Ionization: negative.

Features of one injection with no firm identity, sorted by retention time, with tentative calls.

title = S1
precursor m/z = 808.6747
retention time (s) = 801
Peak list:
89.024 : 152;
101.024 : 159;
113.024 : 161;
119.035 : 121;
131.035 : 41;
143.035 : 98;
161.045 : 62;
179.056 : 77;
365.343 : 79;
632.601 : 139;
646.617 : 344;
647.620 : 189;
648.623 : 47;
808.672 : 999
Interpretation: Likely the lipid HexCer 42:2;O2 (C48H91NO8, [M-H]-). Confidence 0.88. The spectrum may be mixed.
Peak formulas, by exact mass: 89.024 C3H5O3- | 101.024 C4H5O3- | 113.024 C5H5O3- | 119.035 C4H7O4- | 131.035 C5H7O4- | 143.035 C6H7O4- | 161.045 C6H9O5- | 179.056 C6H11O6- | 365.343 C24H45O2- | 632.601 C41H78NO3- | 646.617 C42H80NO3- | 808.672 C48H90NO8- precursor

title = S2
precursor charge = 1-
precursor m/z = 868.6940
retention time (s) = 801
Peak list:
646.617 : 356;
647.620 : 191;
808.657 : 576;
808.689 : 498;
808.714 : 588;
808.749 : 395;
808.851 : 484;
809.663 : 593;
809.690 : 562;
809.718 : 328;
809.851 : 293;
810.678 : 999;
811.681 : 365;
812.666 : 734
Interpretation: Likely the lipid HexCer 42:2;O2 (C48H91NO8, [M+CH3COO]-). Some main peaks are unassigned, so the spectrum may be mixed.

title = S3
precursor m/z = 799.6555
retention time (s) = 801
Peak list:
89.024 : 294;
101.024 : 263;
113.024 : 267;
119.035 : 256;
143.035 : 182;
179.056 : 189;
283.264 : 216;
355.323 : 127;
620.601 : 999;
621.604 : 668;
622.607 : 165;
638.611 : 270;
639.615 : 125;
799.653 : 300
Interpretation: Likely the lipid HexCer 40:1;O3 (C46H89NO9, [M-H]-). What was isolated is the M+1 isotope of that ion. Confidence 0.88.

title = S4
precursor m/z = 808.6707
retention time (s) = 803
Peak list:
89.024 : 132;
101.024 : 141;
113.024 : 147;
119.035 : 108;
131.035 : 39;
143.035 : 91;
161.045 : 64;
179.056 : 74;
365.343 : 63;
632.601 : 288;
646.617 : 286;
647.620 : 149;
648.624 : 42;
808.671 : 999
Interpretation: Likely the lipid HexCer 42:2;O2 (C48H91NO8, [M-H]-). Confidence 0.87. The spectrum may be mixed.
Peak formulas, by exact mass: 89.024 C3H5O3- | 101.024 C4H5O3- | 113.024 C5H5O3- | 119.035 C4H7O4- | 131.035 C5H7O4- | 143.035 C6H7O4- | 161.045 C6H9O5- | 179.056 C6H11O6- | 365.343 C24H45O2- | 632.601 C41H78NO3- | 646.617 C42H80NO3- | 647.620 C46H79O- | 808.671 C48H90NO8- precursor

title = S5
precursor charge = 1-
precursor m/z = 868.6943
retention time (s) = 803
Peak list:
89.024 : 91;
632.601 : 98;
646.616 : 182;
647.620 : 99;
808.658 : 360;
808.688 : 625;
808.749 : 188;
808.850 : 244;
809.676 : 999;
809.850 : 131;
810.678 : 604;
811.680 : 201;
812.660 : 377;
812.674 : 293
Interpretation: Likely the lipid HexCer 42:2;O2 (C48H91NO8, [M+CH3COO]-). Confidence 0.83.
Peak formulas, by exact mass: 89.024 C3H5O3- | 632.601 C41H78NO3- | 646.616 C42H80NO3- | 810.678 C48H92NO8- | 812.660 C47H90NO9-

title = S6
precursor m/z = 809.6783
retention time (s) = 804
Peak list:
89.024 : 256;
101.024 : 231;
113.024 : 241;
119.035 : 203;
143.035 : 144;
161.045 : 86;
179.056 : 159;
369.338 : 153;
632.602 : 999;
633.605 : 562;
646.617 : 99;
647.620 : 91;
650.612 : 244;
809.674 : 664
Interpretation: Likely the lipid HexCer 42:2;O2 (C48H91NO8, [M-H]-). What was isolated is the M+1 isotope of that ion. Confidence 0.84. The spectrum may be mixed.

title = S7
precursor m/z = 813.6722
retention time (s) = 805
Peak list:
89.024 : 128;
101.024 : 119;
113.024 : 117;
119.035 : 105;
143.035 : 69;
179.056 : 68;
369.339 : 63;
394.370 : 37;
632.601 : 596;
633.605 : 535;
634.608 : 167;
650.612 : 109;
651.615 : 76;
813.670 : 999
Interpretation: Likely the lipid HexCer 41:1;O3 (C47H91NO9, [M-H]-). What was isolated is the M+1 isotope of that ion. Confidence 0.86. The spectrum may be mixed.

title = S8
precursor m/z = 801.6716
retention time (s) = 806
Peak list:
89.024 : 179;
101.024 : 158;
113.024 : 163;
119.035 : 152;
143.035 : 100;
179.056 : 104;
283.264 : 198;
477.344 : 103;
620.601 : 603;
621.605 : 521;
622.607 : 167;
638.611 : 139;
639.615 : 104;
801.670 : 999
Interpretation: Likely the lipid HexCer 40:0;O3 (C46H91NO9, [M-H]-). What was isolated is the M+1 isotope of that ion. Confidence 0.84. The spectrum may be mixed.
